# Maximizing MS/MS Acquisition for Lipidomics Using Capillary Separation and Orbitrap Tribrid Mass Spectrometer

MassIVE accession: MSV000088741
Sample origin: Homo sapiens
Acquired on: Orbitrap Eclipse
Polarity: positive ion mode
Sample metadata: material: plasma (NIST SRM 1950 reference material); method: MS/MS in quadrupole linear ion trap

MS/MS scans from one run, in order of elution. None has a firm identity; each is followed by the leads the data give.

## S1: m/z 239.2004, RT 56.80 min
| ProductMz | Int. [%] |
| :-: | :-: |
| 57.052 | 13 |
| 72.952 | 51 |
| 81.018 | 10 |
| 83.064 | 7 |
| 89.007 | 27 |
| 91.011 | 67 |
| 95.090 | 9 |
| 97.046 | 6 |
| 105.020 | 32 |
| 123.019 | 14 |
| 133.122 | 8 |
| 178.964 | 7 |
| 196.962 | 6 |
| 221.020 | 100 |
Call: Ion formula probably C15H27O2+. Some main peaks are unassigned, so the spectrum may be mixed.

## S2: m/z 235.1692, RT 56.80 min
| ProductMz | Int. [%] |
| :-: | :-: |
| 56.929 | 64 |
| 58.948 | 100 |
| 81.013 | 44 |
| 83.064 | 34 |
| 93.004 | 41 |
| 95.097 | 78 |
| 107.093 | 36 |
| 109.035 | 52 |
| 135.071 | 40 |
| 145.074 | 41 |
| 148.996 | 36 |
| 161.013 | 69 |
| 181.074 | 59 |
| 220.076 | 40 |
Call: Ion formula probably C15H23O2+. Some main peaks are unassigned, so the spectrum may be mixed.

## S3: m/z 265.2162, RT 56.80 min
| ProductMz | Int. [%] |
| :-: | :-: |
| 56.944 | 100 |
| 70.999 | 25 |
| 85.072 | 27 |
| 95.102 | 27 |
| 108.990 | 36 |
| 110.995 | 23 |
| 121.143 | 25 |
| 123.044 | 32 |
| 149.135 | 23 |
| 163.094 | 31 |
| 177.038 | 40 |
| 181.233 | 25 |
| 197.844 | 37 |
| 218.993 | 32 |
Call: Ion formula probably C17H29O2+. Some main peaks are unassigned, so the spectrum may be mixed.

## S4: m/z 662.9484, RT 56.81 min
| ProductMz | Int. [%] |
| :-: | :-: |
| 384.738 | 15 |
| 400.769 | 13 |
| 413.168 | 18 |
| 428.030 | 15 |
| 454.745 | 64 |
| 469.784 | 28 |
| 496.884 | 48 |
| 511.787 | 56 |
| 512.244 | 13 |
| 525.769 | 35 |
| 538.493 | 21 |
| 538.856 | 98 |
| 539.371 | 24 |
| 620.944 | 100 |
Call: Reads as inorganic or metal-containing ion.

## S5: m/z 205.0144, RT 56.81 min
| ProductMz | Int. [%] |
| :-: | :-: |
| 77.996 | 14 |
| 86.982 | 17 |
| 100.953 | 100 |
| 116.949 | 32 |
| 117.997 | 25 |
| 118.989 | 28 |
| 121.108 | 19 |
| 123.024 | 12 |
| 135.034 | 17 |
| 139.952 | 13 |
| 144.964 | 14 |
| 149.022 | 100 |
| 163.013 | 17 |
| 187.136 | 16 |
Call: Reads as inorganic or metal-containing ion. A better scan would help confirm this.

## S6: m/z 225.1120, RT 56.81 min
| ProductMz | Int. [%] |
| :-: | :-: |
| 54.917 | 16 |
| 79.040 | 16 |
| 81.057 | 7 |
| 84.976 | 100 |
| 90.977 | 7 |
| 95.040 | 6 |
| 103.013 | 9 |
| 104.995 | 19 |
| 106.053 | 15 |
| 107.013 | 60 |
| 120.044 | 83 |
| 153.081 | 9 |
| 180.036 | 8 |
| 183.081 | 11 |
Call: Ion formula C12H17O4+; adduct and structure open. A better scan would help confirm this. Some main peaks are unassigned, so the spectrum may be mixed.

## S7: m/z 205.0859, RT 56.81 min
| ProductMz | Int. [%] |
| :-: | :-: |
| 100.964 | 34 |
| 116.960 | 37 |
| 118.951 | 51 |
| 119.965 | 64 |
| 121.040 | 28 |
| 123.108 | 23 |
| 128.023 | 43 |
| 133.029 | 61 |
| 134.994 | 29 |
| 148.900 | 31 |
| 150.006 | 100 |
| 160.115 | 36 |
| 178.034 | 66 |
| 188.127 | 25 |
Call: Unknown.

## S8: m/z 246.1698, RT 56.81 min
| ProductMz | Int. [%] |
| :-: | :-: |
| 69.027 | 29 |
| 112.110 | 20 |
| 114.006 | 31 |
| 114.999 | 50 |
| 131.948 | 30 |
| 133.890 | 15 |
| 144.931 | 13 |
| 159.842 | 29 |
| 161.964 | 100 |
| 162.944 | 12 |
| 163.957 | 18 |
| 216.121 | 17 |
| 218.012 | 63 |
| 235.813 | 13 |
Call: Ion formula probably C12H24NO4+. Some main peaks are unassigned, so the spectrum may be mixed.

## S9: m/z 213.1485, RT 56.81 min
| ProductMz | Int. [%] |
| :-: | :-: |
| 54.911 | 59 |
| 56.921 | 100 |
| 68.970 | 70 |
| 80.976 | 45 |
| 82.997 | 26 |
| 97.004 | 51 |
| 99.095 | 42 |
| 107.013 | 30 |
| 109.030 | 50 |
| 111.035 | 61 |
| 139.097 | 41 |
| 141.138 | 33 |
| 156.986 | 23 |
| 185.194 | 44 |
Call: No annotation.

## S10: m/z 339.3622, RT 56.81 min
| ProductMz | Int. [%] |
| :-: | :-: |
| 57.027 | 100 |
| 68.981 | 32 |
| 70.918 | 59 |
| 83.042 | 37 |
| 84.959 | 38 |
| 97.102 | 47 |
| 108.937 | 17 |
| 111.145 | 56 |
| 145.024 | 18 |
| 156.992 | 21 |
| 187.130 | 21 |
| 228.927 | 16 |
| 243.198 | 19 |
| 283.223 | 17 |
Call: Unassigned.

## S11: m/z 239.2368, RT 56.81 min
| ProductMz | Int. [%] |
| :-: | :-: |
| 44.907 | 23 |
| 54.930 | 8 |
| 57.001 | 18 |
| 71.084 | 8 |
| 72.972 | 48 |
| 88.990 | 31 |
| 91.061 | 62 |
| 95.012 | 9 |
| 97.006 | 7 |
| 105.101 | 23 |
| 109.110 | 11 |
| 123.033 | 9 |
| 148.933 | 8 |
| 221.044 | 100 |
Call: Unassigned.

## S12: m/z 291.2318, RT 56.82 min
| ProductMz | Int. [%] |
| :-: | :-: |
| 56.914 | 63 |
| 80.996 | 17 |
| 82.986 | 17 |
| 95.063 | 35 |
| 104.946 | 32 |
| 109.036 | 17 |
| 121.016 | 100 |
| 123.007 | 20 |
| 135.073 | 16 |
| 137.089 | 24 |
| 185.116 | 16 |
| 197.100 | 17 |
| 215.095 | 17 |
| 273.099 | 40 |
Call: Ion formula probably C19H31O2+. Some main peaks are unassigned, so the spectrum may be mixed.

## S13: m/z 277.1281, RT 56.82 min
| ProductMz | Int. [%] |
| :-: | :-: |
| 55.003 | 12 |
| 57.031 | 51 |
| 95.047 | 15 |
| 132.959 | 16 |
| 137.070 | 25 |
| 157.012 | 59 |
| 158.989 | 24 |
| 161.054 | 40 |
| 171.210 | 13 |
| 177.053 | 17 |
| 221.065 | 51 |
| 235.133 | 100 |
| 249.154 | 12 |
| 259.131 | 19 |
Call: Precursor loses C4H8 to 221.065.

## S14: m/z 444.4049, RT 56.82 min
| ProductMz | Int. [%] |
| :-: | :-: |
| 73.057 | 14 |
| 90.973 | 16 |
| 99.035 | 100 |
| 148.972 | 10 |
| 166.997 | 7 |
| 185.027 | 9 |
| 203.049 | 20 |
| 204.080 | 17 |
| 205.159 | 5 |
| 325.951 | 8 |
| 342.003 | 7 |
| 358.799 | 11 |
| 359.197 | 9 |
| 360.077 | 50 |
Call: Ion formula probably C26H54NO4+. Some main peaks are unassigned, so the spectrum may be mixed.

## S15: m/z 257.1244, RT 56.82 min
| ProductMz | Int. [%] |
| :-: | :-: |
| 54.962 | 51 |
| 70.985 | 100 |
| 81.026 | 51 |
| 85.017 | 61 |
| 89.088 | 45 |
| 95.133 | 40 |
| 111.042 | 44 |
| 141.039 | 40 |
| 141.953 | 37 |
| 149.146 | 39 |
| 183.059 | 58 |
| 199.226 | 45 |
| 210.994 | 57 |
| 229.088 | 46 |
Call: No annotation.

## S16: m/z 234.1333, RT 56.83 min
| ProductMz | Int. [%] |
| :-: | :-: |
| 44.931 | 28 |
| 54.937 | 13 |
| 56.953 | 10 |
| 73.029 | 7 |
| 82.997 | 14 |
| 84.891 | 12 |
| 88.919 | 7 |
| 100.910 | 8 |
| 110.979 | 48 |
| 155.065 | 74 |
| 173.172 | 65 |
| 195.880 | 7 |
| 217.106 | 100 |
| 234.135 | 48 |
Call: Ion formula probably C10H20NO5+. Some main peaks are unassigned, so the spectrum may be mixed.

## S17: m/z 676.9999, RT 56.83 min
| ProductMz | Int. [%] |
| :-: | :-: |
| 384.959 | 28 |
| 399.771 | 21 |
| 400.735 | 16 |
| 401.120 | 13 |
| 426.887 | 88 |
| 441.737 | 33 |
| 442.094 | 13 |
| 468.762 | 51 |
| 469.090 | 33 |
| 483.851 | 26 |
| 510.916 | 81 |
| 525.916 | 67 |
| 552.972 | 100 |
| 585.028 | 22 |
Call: Reads as inorganic or metal-containing ion.

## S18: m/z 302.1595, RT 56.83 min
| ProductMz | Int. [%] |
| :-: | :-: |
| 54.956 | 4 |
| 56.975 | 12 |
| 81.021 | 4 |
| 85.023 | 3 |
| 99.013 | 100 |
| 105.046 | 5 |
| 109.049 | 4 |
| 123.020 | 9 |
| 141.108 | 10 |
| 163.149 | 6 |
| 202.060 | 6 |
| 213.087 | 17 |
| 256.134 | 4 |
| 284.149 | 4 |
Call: Ion formula C14H24NO6+; adduct and structure open. A better scan would help confirm this. Some main peaks are unassigned, so the spectrum may be mixed.

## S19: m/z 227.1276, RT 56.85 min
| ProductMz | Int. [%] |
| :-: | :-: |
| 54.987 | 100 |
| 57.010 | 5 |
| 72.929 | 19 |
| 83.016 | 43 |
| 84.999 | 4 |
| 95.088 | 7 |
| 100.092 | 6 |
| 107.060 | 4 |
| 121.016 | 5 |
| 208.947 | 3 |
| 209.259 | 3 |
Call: Ion formula C12H19O4+; adduct and structure open. A better scan would help confirm this. Some main peaks are unassigned, so the spectrum may be mixed.

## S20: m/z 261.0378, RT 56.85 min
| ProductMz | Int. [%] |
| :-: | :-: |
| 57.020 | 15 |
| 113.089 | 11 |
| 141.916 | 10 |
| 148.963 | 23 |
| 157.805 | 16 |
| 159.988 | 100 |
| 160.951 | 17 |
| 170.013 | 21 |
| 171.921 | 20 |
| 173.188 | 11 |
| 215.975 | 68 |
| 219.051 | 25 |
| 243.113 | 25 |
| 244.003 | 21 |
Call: No confident match or formula.

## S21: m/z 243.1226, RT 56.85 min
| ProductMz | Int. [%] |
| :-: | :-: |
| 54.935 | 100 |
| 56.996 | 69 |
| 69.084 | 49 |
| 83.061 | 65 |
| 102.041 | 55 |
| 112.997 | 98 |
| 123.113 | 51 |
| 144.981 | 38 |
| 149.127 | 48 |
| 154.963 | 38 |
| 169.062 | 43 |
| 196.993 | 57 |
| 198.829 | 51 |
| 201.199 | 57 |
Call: No confident match or formula.

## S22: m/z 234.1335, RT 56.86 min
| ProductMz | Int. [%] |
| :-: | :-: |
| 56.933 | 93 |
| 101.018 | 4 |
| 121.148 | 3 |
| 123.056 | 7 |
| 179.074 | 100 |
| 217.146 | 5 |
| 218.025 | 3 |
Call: Ion formula probably C10H20NO5+. A better scan would help confirm this. Some main peaks are unassigned, so the spectrum may be mixed.

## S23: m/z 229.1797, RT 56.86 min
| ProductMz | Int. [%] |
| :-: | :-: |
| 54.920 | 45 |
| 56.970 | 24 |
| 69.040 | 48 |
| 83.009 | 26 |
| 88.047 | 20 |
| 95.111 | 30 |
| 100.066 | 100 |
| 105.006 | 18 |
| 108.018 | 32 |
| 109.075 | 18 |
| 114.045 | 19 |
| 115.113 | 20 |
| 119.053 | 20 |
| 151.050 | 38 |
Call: Ion formula probably C13H25O3+. A better scan would help confirm this. Some main peaks are unassigned, so the spectrum may be mixed.

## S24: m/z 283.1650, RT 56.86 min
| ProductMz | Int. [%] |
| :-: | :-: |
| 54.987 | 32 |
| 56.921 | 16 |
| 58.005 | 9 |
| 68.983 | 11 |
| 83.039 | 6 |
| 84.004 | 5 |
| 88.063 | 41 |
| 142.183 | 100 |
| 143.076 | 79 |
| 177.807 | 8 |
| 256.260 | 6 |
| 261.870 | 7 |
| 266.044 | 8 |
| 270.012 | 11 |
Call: Ion formula probably C14H23N2O4+. A better scan would help confirm this. Some main peaks are unassigned, so the spectrum may be mixed.

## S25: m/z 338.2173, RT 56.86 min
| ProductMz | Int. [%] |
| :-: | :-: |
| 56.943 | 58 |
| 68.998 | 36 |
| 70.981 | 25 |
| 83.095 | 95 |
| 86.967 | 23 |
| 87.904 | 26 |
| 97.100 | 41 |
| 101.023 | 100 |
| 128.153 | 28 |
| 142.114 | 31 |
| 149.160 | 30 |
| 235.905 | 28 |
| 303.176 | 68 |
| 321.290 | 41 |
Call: Ion formula probably C15H32NO7+. This spectrum alone may not be enough to confirm it. Some main peaks are unassigned, so the spectrum may be mixed.

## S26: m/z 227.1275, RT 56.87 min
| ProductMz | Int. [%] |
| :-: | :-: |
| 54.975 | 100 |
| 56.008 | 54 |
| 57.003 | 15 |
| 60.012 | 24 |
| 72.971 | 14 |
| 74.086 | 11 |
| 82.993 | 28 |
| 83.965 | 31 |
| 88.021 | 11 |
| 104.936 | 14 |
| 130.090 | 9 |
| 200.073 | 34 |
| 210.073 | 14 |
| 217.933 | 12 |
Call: Ion formula probably C12H19O4+. A better scan would help confirm this. Some main peaks are unassigned, so the spectrum may be mixed.

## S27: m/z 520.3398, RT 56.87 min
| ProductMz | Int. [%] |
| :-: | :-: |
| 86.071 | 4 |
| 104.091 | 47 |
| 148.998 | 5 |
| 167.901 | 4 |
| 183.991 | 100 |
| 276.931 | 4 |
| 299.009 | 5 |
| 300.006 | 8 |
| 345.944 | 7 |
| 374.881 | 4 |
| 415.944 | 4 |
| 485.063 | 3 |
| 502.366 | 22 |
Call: Tentatively the lipid LPC 18:2 (C26H51NO7P, [M]+).
Peak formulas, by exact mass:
  183.991 C7H5O4P+•

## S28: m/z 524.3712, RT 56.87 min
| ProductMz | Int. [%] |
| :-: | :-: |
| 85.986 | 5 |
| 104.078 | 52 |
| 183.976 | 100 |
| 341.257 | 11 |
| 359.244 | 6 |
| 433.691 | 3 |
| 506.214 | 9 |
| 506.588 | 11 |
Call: Ion formula probably C26H55NO7P+. Class: Glycerophospholipids.
Peak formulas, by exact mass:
  85.986 C2NO3+

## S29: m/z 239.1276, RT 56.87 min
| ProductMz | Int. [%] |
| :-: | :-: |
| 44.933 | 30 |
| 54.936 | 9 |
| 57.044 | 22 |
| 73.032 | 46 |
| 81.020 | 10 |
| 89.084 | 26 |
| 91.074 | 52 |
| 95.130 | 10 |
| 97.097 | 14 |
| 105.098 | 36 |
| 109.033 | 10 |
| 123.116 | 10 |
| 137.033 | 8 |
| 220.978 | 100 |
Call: Unknown.
